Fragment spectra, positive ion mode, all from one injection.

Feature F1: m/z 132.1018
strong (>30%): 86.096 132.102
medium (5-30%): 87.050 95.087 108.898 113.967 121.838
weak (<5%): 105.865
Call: Likely formula C6H13NO2 ([M+H]+, ion C6H14NO2+). Retention 118 s.

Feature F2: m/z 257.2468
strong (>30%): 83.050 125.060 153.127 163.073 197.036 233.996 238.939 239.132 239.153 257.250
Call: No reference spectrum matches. No formula scored well. Retention 127 s.

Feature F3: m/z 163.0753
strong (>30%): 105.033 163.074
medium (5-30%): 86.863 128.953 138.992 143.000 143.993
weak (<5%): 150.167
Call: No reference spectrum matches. Tentative formulas, best first: C10H11O2+ 0.48. Retention 85 s.

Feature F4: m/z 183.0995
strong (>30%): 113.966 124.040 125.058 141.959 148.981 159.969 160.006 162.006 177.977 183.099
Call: Tentative composition C6H11N6O+. This spectrum alone may not be enough to confirm it. Much of the strong signal is not assigned to this ion. Retention 135 s.

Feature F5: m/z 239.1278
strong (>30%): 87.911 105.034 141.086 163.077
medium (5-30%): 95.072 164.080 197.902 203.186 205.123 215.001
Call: Likely formula C13H18O4 ([M+H]+, ion C13H19O4+). Much of the strong signal is not assigned to this ion. Retention 90 s.

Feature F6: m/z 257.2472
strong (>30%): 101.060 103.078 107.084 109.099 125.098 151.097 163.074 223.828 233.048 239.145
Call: Tentative composition C16H33O2+. A better scan would help confirm this. Much of the strong signal is not assigned to this ion. Retention 136 s.

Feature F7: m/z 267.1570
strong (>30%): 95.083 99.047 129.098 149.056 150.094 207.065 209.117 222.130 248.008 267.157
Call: Likely formula C13H24O4 ([M+Na]+, ion C13H24NaO4+). Much of the strong signal is not assigned to this ion. Retention 86 s.

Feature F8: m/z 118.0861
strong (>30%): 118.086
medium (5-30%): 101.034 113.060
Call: Tentative composition C5H12NO2+. A better scan would help confirm this. Retention 89 s.

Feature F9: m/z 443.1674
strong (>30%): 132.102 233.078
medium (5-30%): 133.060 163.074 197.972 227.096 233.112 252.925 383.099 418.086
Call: Tentative composition C22H28NaO8+. A better scan would help confirm this. Much of the strong signal is not assigned to this ion. Retention 132 s.

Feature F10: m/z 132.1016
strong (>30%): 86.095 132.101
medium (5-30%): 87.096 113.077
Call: Tentative composition C6H14NO2+. Retention 85 s.

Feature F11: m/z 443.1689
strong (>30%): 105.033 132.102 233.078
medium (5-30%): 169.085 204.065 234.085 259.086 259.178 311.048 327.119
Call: Tentative composition C22H28NaO8+. A better scan would help confirm this. Much of the strong signal is not assigned to this ion. Retention 79 s.

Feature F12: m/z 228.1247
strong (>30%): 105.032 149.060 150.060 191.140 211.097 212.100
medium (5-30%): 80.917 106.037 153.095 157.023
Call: Tentative composition C11H18NO4+. A better scan would help confirm this. Much of the strong signal is not assigned to this ion. Retention 133 s.

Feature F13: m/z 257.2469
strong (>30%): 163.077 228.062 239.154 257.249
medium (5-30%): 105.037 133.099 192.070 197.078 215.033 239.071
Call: Tentative composition C16H33O2+. A better scan would help confirm this. Much of the strong signal is not assigned to this ion. Retention 123 s.

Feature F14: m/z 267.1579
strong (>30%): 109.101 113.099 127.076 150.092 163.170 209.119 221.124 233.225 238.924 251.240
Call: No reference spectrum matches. No formula scored well. Small ions: 109.101 C8H13+. Retention 95 s.

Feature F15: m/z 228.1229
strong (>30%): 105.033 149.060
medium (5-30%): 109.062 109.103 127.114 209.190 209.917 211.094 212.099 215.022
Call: Ion formula C11H18NO4+; adduct and structure open. Retention 148 s.

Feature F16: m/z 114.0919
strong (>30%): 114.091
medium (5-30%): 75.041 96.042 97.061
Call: Tentative composition C6H12NO+. Retention 63 s.

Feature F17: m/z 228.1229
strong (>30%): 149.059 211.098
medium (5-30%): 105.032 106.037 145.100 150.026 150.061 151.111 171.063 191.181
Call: Ion formula C11H18NO4+; adduct and structure open. A better scan would help confirm this. Retention 104 s.
Ranked candidates for C11H14O4 [M+NH4]+: 2-(2-Hydroxyethoxy)ethyl benzoate, O=C(OCCOCCO)c1ccccc1 (0.16) | none of these (0.84)
Peaks: 211.098 C11H15O4+ (NH3 lost) | 151.111 C10H15O+ (CH3NO3 lost) | 149.059 C9H9O2+ (C2H9NO2 lost)

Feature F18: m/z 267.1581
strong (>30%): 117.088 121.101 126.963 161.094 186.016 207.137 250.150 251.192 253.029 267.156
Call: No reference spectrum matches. No formula scored well. Mass differences fit C2H4O2 to 207.137. Small ions: 121.101 C9H13+. Retention 66 s.

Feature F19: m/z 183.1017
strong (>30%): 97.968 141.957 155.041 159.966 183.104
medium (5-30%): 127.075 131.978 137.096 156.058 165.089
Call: Likely formula C10H14O3 ([M+H]+, ion C10H15O3+). Much of the strong signal is not assigned to this ion. Retention 137 s.

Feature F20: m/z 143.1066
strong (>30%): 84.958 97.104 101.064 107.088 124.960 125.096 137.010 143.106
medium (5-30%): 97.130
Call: Likely formula C8H14O2 ([M+H]+, ion C8H15O2+). Retention 80 s.

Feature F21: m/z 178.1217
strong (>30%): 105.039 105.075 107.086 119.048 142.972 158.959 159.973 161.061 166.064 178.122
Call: Tentative composition C11H16NO+. This spectrum alone may not be enough to confirm it. Much of the strong signal is not assigned to this ion. Retention 98 s.

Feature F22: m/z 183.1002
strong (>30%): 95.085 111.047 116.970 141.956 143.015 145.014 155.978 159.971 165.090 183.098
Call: Tentative composition C6H11N6O+. A better scan would help confirm this. Much of the strong signal is not assigned to this ion. Retention 96 s.

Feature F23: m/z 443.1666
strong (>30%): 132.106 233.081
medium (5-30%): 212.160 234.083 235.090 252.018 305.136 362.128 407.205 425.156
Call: Tentative composition C22H28NaO8+. A better scan would help confirm this. Much of the strong signal is not assigned to this ion. Retention 99 s.

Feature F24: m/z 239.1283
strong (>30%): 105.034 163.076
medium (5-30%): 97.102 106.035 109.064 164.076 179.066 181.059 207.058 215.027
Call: Likely formula C13H18O4 ([M+H]+, ion C13H19O4+). Retention 74 s.

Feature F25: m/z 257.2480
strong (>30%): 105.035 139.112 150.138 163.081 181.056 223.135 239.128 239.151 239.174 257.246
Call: Tentative composition C16H33O2+. Much of the strong signal is not assigned to this ion. Retention 134 s.

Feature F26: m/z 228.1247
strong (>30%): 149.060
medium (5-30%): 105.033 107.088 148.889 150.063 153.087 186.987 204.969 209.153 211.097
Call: Ion formula C11H18NO4+; adduct and structure open. A better scan would help confirm this. Retention 139 s.
Peaks: 211.097 C11H15O4+ (NH3 lost) | 149.060 C9H9O2+ (C2H9NO2 lost) | 105.033 C7H5O+

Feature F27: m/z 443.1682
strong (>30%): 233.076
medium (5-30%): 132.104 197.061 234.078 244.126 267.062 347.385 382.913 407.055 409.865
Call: Tentative composition C22H28NaO8+. Much of the strong signal is not assigned to this ion. Retention 101 s.

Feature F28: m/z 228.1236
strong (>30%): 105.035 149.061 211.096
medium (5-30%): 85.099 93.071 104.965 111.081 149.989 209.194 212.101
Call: Ion formula C11H18NO4+; adduct and structure open. Retention 90 s.

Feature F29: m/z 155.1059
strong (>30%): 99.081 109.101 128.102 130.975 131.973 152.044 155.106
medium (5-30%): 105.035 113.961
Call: Ion formula C9H15O2+; adduct and structure open. A better scan would help confirm this. Much of the strong signal is not assigned to this ion. Retention 78 s.

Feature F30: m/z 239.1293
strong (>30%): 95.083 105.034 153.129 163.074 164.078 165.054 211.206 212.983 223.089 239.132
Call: Tentative composition C13H19O4+. A better scan would help confirm this. Much of the strong signal is not assigned to this ion. Retention 68 s.

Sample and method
Source: Homo sapiens
Mass spectrometer: maXis
Preparation in this study: Swabs of body sites and surfboard extracted; C18 reversed-phase LC-MS in positive mode on a maXis QTOF.
Method: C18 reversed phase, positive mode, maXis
Material: surfboard surface swab
Project: Surferbiome Ireland
